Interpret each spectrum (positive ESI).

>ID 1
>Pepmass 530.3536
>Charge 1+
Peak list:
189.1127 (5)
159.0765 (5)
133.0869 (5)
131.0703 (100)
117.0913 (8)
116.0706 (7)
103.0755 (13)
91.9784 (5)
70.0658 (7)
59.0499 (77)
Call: Small ions: 159.0765 C6H11N2O3+, 131.0703 C6H11O3+, 117.0913 C6H13O2+, 116.0706 C5H10NO2+, 103.0755 C5H11O2+, 70.0658 C4H8N+. Observed at 4.1 min.

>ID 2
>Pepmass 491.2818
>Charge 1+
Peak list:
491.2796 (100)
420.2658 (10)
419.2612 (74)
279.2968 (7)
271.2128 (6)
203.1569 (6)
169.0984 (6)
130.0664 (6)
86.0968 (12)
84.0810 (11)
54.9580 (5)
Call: Small ions: 86.0968 C5H12N+, 84.0810 C5H10N+. Observed at 4.1 min.

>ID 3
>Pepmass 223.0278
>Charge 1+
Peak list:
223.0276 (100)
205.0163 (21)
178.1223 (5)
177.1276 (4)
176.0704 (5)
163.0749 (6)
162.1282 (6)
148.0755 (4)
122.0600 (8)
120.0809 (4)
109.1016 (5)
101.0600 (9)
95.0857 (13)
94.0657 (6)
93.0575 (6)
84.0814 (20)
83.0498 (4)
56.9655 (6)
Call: Small ions: 122.0600 C7H8NO+, 101.0600 C5H9O2+, 83.0498 C5H7O+. Observed at 2.6 min.

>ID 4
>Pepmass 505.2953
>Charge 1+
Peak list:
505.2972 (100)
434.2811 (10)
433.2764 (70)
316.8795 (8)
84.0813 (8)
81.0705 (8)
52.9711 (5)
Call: Small ions: 84.0813 C5H10N+, 81.0705 C6H9+. Observed at 4.4 min.

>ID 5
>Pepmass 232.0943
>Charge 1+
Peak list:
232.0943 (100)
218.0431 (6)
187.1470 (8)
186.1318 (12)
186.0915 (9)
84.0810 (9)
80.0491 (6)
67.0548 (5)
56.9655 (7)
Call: Composition C11H15NNaO3+; not identified further. Another ion of the same compound would help confirm this. Observed at 3.6 min.

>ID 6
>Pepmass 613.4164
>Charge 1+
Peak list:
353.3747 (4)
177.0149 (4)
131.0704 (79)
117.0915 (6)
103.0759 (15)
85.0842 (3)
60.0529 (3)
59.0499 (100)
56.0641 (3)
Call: Tentative composition C30H61O12+. Another ion of the same compound would help confirm this. Observed at 5.3 min.
Fragment ions: 131.0704 = C6H11O3+; 117.0915 = C6H13O2+; 103.0759 = C5H11O2+; 59.0499 = C3H7O+

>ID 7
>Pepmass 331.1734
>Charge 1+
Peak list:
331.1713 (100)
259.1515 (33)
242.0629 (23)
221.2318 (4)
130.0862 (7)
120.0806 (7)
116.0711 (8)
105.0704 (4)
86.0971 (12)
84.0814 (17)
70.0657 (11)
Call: Small ions: 130.0862 C6H12NO2+, 120.0806 C8H10N+, 116.0711 C5H10NO2+, 105.0704 C8H9+, 86.0971 C5H12N+, 84.0814 C5H10N+, 70.0657 C4H8N+. Observed at 3.2 min.

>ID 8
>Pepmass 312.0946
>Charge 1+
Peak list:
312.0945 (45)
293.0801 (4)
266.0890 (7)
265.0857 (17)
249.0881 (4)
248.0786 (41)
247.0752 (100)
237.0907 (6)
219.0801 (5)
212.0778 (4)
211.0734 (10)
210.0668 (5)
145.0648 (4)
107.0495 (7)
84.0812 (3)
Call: Reads as calcium adduct ion (CaC13H22NO3S+). Observed at 3.2 min.

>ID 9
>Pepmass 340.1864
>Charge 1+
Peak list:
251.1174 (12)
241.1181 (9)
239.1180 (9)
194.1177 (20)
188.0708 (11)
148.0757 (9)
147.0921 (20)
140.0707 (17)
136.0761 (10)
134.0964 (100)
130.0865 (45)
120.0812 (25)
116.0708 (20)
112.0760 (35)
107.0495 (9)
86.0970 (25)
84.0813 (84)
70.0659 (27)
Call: Tentative composition C16H26N3O5+. Observed at 2.8 min.
Fragment ions: 251.1174 = C16H15N2O+; 241.1181 = C11H17N2O4+; 239.1180 = C15H15N2O+; 194.1177 = C11H16NO2+; 148.0757 = C9H10NO+; 147.0921 = C9H11N2+; 140.0707 = C7H10NO2+; 136.0761 = C8H10NO+; 134.0964 = C9H12N+; 130.0865 = C6H12NO2+; 120.0812 = C8H10N+; 116.0708 = C5H10NO2+; 112.0760 = C6H10NO+; 107.0495 = C7H7O+; 86.0970 = C5H12N+; 84.0813 = C5H10N+; 70.0659 = C4H8N+

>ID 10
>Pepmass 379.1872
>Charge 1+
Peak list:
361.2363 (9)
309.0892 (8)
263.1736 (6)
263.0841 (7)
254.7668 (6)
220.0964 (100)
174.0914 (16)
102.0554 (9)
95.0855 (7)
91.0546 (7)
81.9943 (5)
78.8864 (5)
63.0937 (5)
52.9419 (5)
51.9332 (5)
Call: Small ions: 102.0554 C4H8NO2+, 95.0855 C7H11+, 91.0546 C7H7+. Observed at 4.4 min.

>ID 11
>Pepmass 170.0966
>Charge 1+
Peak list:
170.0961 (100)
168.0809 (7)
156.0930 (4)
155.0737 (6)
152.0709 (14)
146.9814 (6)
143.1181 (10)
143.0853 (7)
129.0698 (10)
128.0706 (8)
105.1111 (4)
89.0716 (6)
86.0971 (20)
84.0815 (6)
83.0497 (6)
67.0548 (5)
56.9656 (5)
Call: Tentative composition C12H12N+. Observed at 2.9 min.

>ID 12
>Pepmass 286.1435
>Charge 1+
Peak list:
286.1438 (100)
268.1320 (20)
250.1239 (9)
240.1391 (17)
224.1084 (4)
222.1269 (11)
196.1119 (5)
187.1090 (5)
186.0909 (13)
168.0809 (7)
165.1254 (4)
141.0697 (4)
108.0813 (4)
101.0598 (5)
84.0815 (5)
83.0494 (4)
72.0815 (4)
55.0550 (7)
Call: C17H20NO3+; most likely C17H19NO3 as [M+H]+. No structure assigned. Observed at 3.8 min.
Fragment ions: 286.1438 = C17H20NO3+ precursor; 250.1239 = C17H16NO+; 240.1391 = C16H18NO+; 196.1119 = C14H14N+; 186.0909 = C12H12NO+; 168.0809 = C12H10N+; 141.0697 = C11H9+; 108.0813 = C7H10N+; 101.0598 = C5H9O2+; 84.0815 = C5H10N+; 83.0494 = C5H7O+; 72.0815 = C4H10N+; 55.0550 = C4H7+

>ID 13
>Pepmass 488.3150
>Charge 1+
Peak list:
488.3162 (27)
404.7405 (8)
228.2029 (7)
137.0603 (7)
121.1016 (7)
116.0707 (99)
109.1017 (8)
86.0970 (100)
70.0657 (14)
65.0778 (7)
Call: Tentative composition C27H47NNaO3S+. Another ion of the same compound would help confirm this. Observed at 5.2 min.
Fragment ions: 488.3162 = C27H47NNaO3S+ precursor; 137.0603 = C8H9O2+; 121.1016 = C9H13+; 116.0707 = C5H10NO2+; 109.1017 = C8H13+; 86.0970 = C5H12N+; 70.0657 = C4H8N+

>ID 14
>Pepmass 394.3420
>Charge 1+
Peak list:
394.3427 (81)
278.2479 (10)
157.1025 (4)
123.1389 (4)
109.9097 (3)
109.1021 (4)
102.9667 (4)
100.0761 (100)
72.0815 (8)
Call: C23H44N3O2+; most likely C23H43N3O2 as [M+H]+. No structure assigned. A better scan would help confirm this. Observed at 4.9 min.
Ranked candidates for C23H43N3O2 [M+H]+: CCCCCC=CCC=CCCCC(=O)NCCCCNCCCNC(C)=O (in silico) (13%); not listed (87%)
Fragment ions: 394.3427 = C23H44N3O2+ precursor; 278.2479 = C18H32NO+; 109.1021 = C8H13+; 100.0761 = C5H10NO+; 72.0815 = C4H10N+

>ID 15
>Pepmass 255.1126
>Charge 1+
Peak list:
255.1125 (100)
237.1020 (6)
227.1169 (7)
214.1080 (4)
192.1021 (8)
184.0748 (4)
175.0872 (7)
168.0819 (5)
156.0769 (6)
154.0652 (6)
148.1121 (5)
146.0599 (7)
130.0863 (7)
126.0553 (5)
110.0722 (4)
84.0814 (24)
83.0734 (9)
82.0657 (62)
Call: Tentative composition C15H15N2O2+. A better scan would help confirm this. Observed at 3.2 min.
Fragment ions: 255.1125 = C15H15N2O2+ precursor; 237.1020 = C15H13N2O+; 175.0872 = C10H11N2O+; 168.0819 = C12H10N+; 154.0652 = C11H8N+; 146.0599 = C9H8NO+; 126.0553 = C6H8NO2+; 84.0814 = C5H10N+; 82.0657 = C5H8N+

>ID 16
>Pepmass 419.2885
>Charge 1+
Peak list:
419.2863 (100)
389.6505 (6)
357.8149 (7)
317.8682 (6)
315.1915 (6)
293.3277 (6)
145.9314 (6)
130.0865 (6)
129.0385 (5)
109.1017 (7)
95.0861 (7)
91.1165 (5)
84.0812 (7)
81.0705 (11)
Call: Tentative composition C22H40N2NaO4+. Another ion of the same compound would help confirm this. Observed at 4.7 min.

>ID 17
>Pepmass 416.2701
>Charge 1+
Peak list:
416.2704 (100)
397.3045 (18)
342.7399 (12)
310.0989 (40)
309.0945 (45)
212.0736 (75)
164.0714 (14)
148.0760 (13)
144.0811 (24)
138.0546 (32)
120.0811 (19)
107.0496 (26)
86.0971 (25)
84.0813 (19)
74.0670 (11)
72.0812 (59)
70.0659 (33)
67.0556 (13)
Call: Small ions: 144.0811 C10H10N+, 120.0811 C8H10N+, 107.0496 C7H7O+, 86.0971 C5H12N+, 84.0813 C5H10N+, 72.0812 C4H10N+. Observed at 3.5 min.

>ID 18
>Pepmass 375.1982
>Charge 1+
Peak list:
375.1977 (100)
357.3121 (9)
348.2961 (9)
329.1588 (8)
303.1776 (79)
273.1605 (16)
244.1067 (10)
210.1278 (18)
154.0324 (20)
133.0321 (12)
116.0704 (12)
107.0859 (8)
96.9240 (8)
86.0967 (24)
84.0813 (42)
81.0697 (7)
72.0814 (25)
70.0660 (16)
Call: Small ions: 116.0704 C5H10NO2+, 107.0859 C8H11+, 86.0967 C5H12N+, 84.0813 C5H10N+, 81.0697 C6H9+, 72.0814 C4H10N+. Observed at 3.3 min.

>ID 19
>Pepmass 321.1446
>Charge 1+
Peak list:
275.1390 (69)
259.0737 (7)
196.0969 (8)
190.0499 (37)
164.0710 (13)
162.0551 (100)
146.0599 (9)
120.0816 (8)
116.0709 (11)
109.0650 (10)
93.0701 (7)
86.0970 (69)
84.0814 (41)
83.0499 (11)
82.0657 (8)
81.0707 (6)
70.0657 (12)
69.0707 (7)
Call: Tentative composition C16H21N2O5+. Observed at 3.2 min.
Fragment ions: 275.1390 = C15H19N2O3+; 196.0969 = C10H14NO3+; 190.0499 = C10H8NO3+; 164.0710 = C9H10NO2+; 162.0551 = C9H8NO2+; 146.0599 = C9H8NO+; 120.0816 = C8H10N+; 116.0709 = C5H10NO2+; 109.0650 = C7H9O+; 93.0701 = C7H9+; 86.0970 = C5H12N+; 84.0814 = C5H10N+; 83.0499 = C5H7O+; 82.0657 = C5H8N+; 81.0707 = C6H9+; 70.0657 = C4H8N+; 69.0707 = C5H9+

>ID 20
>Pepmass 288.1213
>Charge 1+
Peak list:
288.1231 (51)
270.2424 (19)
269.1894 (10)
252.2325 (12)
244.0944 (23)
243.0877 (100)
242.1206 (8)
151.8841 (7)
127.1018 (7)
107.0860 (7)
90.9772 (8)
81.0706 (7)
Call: Small ions: 107.0860 C8H11+, 81.0706 C6H9+. Observed at 4.2 min.

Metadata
Source: Rattus norvegicus
Instrument: Q Exactive
Preparation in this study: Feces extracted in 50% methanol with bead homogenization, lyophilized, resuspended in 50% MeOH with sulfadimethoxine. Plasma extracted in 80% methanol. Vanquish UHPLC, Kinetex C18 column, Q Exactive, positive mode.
Time: time point 1
Treatment: control diet
Latitude and longitude as deposited: 42.06 N, 87.67 W
Strain: Sprague Dawley
Method: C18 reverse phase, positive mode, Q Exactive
Material: feces
Extract: methanol-water methanol-water (1:1)
Study: ONR Primary - Stool and Plasma
